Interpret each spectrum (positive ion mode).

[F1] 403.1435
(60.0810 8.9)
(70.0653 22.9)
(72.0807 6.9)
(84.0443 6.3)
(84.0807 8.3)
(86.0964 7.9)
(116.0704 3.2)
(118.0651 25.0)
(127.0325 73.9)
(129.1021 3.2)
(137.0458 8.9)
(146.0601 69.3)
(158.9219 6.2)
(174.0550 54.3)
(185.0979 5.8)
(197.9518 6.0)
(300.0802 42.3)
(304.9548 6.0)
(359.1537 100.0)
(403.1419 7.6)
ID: Ranked ion formulas (unconfirmed): C19H23N4O4S+ (score 0.75, explains 91%). Top candidate: [M+H]+ of C19H22N4O4S. Under C19H23N4O4S+: fragment formulas: 359.1537 C18H23N4O2S+, 300.0802 C15H14N3O2S+, 174.0550 C10H8NO2+, 146.0601 C9H8NO+, 137.0458 C5H5N4O+, 127.0325 C5H7N2S+, 118.0651 C8H8N+, 86.0964 C5H12N+, 84.0807 C5H10N+, 84.0443 C4H6NO+, 72.0807 C4H10N+, 70.0653 C4H8N+, 60.0810 C3H10N+. Neutral losses: CO2 to 359.1537. RT 33 s.

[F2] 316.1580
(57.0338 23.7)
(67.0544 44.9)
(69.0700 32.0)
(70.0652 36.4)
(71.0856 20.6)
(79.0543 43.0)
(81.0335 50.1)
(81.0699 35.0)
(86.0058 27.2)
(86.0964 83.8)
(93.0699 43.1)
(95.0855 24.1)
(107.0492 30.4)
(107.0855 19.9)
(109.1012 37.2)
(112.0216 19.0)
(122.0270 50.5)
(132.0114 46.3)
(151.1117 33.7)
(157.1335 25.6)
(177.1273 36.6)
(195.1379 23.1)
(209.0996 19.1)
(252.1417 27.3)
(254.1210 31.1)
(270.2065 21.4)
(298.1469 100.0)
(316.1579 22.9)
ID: Best ion formula, uncertain: C15H26NO4S+. RT 152 s.
Peaks: 57.0338 C3H5O+ | 67.0544 C5H7+ | 69.0700 C5H9+ | 70.0652 C4H8N+ | 71.0856 C5H11+ | 79.0543 C6H7+ | 81.0335 C5H5O+ | 81.0699 C6H9+ | 86.0058 C3H4NS+ | 86.0964 C5H12N+ | 93.0699 C7H9+ | 95.0855 C7H11+ | 107.0492 C7H7O+ | 107.0855 C8H11+ | 109.1012 C8H13+ | 112.0216 C5H6NS+ | 122.0270 C3H8NO2S+ | 132.0114 C4H6NO2S+ | 151.1117 C10H15O+ | 177.1273 C12H17O+ | 195.1379 C12H19O2+ | 209.0996 C12H17OS+ | 252.1417 C14H22NOS+ loss of CH2O2 + H2O | 254.1210 C13H20NO2S+ loss of C2H6O2 | 298.1469 C15H24NO3S+ loss of H2O | 316.1579 C15H26NO4S+ precursor

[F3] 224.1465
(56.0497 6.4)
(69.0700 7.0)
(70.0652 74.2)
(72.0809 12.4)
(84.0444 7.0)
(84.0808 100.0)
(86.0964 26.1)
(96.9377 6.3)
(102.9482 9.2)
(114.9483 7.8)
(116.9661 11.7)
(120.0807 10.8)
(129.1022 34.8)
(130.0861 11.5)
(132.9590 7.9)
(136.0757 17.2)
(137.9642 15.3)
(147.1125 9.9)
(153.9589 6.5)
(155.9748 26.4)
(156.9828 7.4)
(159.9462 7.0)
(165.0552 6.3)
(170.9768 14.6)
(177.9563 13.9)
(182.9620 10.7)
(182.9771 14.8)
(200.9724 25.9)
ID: Fragments with one fitting formula: 147.1125 C6H15N2O2+, 129.1022 C6H13N2O+, 120.0807 C8H10N+, 86.0964 C5H12N+, 84.0808 C5H10N+, 72.0809 C4H10N+, 70.0652 C4H8N+, 69.0700 C5H9+, 56.0497 C3H6N+. Often a marker: 86.0964 (leucine or isoleucine immonium), 84.0808 (lysine or pipecolate immonium), 70.0652 (proline immonium); isomers are possible. RT 136 s.

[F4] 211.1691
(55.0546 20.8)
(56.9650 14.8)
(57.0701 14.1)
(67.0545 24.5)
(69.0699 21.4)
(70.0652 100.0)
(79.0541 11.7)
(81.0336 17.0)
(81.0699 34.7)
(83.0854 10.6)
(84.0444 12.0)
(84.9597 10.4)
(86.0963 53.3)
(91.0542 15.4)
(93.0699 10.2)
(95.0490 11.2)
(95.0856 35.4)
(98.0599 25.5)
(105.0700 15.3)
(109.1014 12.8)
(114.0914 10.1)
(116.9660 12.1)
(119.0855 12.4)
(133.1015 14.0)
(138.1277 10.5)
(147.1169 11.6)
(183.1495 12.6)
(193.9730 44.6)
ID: Fragments with one fitting formula: 138.1277 C9H16N+, 109.1014 C8H13+, 95.0856 C7H11+, 95.0490 C6H7O+, 93.0699 C7H9+, 83.0854 C6H11+, 81.0699 C6H9+, 81.0336 C5H5O+, 79.0541 C6H7+, 69.0699 C5H9+, 67.0545 C5H7+, 57.0701 C4H9+, 55.0546 C4H7+. RT 104 s.

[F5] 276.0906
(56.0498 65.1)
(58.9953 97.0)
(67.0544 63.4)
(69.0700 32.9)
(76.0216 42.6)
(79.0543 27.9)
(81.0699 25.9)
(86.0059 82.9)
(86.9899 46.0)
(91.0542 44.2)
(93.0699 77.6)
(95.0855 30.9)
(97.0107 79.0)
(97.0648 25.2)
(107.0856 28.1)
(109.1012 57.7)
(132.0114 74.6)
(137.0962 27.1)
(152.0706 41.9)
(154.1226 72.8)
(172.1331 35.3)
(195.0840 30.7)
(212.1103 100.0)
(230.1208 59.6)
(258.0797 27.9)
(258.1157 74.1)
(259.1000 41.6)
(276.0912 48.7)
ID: Ranked ion formulas (unconfirmed): C11H18NO5S+ (score 0.56, explains 85%). Top candidate: [M+H]+ of C11H17NO5S. Under C11H18NO5S+: fragments: 258.0797 C11H16NO4S+, 172.1331 C9H18NO2+, 154.1226 C9H16NO+, 152.0706 C8H10NO2+, 137.0962 C9H13O+, 132.0114 C4H6NO2S+, 109.1012 C8H13+, 107.0856 C8H11+, 97.0648 C6H9O+, 97.0107 C5H5S+, 95.0855 C7H11+, 93.0699 C7H9+, 91.0542 C7H7+, 86.9899 C3H3OS+, 86.0059 C3H4NS+, 81.0699 C6H9+, 79.0543 C6H7+, 76.0216 C2H6NS+, 69.0700 C5H9+, 67.0544 C5H7+, 58.9953 C2H3S+, 56.0498 C3H6N+. Neutral losses: H2O to 258.0797. RT 149 s.

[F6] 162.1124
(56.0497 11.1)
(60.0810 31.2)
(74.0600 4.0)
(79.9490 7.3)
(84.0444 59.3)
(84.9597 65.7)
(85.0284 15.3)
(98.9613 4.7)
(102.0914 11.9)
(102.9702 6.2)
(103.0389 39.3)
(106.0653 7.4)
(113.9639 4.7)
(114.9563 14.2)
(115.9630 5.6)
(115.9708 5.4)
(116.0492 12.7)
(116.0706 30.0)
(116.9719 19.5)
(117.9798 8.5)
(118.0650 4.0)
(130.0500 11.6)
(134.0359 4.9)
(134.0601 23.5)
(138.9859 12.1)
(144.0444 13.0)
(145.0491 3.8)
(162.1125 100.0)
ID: Ion formula C7H16NO3+; adduct and structure open. RT 83 s.
Peaks: 56.0497 C3H6N+ | 60.0810 C3H10N+ | 74.0600 C3H8NO+ loss of C4H8O2 | 84.0444 C4H6NO+ loss of C3H10O2 | 85.0284 C4H5O2+ loss of C3H11NO | 102.0914 C5H12NO+ loss of C2H4O2 | 103.0389 C4H7O3+ loss of C3H9N | 116.0706 C5H10NO2+ loss of C2H6O | 162.1125 C7H16NO3+ precursor

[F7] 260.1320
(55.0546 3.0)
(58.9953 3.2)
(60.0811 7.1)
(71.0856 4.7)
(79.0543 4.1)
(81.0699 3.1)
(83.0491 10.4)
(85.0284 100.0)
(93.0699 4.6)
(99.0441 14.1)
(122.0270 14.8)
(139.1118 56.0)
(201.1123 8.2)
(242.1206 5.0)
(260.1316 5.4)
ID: Likely formula C12H21NO3S ([M+H]+, ion C12H22NO3S+). RT 149 s.
Peaks: 60.0811 C3H10N+ | 71.0856 C5H11+ | 79.0543 C6H7+ | 83.0491 C5H7O+ | 85.0284 C4H5O2+ | 93.0699 C7H9+ | 99.0441 C5H7O2+ | 122.0270 C3H8NO2S+ | 139.1118 C9H15O+ | 242.1206 C12H20NO2S+ loss of H2O | 260.1316 C12H22NO3S+ precursor

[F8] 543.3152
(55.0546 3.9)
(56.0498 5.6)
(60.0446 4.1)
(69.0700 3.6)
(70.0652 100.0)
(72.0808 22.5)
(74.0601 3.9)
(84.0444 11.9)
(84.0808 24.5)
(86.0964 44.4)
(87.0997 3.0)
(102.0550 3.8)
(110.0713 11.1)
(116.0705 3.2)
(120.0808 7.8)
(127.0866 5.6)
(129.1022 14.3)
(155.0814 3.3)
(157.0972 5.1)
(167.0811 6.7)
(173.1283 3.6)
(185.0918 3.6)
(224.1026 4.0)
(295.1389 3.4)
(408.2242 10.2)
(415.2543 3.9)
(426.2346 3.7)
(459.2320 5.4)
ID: Best ion formula, uncertain: C24H43N6O8+. This spectrum alone may not be enough to confirm it. RT 148 s.
Peaks: 56.0498 C3H6N+ | 60.0446 C2H6NO+ | 70.0652 C4H8N+ | 72.0808 C4H10N+ | 84.0444 C4H6NO+ | 84.0808 C5H10N+ | 86.0964 C5H12N+ | 110.0713 C5H8N3+ | 120.0808 C8H10N+ | 127.0866 C6H11N2O+ | 129.1022 C6H13N2O+ | 157.0972 C7H13N2O2+ | 167.0811 C8H11N2O2+ | 408.2242 C19H30N5O5+

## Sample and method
Sample origin: Mus musculus
Instrument: Q Exactive
Material: large intestine tissue
Health: healthy
Time: 89 days post infection
Method: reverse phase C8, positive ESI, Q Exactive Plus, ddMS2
Treatment: uninfected control
Setting: 7.5 cm from anus
Data set: Mice GIMap Large-Intestine Positive
Repository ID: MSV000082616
